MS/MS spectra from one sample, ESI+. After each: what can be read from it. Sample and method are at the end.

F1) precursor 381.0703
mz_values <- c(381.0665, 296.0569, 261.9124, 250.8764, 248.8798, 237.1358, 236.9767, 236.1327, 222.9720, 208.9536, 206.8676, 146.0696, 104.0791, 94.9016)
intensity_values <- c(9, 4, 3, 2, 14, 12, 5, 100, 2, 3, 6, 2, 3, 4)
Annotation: Reads as inorganic or metal-containing ion. This scan alone may not settle the call. Confidence 0.68. Elutes at 0.3 min.

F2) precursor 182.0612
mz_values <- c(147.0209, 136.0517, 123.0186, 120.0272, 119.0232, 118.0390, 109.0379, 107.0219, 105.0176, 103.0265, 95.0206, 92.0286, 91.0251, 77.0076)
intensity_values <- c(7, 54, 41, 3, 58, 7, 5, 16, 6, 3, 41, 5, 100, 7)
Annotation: No formula scored well. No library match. Elutes at 0.4 min.

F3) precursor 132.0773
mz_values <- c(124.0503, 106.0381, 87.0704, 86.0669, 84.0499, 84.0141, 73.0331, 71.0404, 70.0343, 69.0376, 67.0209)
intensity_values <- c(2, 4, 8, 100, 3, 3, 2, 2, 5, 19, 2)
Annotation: Ion formula probably C4H10N3O2+. This scan alone may not settle the call. Much of the strong signal is not assigned to this ion. Elutes at 0.4 min.

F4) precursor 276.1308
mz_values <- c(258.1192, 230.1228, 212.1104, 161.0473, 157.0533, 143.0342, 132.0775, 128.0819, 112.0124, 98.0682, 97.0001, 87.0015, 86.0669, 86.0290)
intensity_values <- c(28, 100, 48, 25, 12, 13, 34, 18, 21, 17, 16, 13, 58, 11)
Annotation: Losses from the precursor: H2O to 258.1192. No formula scored well. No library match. Elutes at 0.4 min.

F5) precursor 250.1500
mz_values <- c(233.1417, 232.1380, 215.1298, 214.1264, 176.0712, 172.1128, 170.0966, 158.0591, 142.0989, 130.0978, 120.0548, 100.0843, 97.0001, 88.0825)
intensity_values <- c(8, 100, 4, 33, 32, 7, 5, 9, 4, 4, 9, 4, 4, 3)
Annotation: Losses from the precursor: H2O to 232.1380. No formula scored well. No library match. Elutes at 0.5 min.

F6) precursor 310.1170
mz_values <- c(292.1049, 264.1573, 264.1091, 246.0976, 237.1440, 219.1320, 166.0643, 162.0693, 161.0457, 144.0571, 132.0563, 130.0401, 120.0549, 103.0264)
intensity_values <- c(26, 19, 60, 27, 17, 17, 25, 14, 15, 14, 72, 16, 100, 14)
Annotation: Losses from the precursor: H2O to 292.1049. By mass alone: 120.0549 C6H6N3+. No formula scored well. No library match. Elutes at 0.5 min.

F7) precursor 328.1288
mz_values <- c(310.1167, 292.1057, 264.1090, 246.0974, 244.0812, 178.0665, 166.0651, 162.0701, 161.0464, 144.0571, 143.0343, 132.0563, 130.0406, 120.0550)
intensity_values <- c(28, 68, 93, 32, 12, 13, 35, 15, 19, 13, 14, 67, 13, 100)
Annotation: Losses from the precursor: H2O to 310.1167, 2 H2O to 292.1057. By mass alone: 120.0550 C6H6N3+. No formula scored well. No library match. Elutes at 0.6 min.

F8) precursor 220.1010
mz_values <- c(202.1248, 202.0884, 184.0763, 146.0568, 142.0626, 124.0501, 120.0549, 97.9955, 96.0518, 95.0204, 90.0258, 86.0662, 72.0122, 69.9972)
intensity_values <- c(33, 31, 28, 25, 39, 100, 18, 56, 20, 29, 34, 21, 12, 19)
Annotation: No formula scored well. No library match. Elutes at 0.6 min.

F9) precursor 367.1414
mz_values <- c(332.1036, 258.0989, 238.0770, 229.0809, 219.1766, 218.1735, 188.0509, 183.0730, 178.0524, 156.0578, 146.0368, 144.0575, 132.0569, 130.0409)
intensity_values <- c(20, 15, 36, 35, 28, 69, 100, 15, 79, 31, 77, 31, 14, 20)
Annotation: Losses from the precursor: H2O + NH3 to 332.1036. No formula scored well. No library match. Elutes at 0.9 min.

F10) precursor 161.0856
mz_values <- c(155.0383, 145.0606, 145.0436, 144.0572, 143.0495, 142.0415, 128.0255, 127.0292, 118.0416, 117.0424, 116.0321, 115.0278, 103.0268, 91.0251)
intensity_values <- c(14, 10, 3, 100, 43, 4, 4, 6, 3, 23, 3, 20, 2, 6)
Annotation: Reads as calcium adduct ion (CaC6H17O2+). Confidence 0.61. Elutes at 1.1 min.

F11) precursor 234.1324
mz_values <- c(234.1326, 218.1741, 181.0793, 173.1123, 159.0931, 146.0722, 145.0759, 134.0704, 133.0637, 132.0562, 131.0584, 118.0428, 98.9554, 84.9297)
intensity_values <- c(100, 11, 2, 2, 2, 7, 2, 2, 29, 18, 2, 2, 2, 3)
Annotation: By mass alone: 134.0704 C7H8N3+. No formula scored well. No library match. Elutes at 1.8 min.

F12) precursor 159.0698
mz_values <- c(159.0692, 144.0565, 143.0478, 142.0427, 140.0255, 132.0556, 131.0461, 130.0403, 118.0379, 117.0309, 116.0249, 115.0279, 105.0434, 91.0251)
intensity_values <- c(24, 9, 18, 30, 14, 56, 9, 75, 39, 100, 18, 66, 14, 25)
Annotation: Losses from the precursor: NH3 to 142.0427. No formula scored well. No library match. Elutes at 1.9 min.

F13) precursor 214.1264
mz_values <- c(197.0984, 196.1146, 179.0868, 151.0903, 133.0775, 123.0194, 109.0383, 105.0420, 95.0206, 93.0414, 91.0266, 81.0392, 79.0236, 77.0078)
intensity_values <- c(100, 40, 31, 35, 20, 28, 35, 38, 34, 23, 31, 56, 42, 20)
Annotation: Losses from the precursor: NH3 to 197.0984, H2O to 196.1146. No formula scored well. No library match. Elutes at 2.2 min.

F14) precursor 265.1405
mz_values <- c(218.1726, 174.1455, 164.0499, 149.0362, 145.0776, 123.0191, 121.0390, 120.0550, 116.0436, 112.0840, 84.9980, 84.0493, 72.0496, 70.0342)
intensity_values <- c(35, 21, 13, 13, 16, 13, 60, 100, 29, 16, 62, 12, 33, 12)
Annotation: By mass alone: 120.0550 C6H6N3+. No formula scored well. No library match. Elutes at 2.2 min.

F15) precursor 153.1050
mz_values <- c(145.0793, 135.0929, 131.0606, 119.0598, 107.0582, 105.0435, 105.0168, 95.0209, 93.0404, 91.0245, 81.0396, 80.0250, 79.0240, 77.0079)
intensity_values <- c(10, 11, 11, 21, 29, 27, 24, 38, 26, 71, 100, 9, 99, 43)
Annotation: Losses from the precursor: H2O to 135.0929. No formula scored well. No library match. Elutes at 2.4 min.

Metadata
Source: Cortinarius albogfragrans
Instrument: impact HD
Sample: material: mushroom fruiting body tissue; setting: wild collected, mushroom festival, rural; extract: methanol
Study: Mount Pisgah Mushrooms 2019 Samples
Keywords: Mushrooms, Mount Pisgah
MassIVE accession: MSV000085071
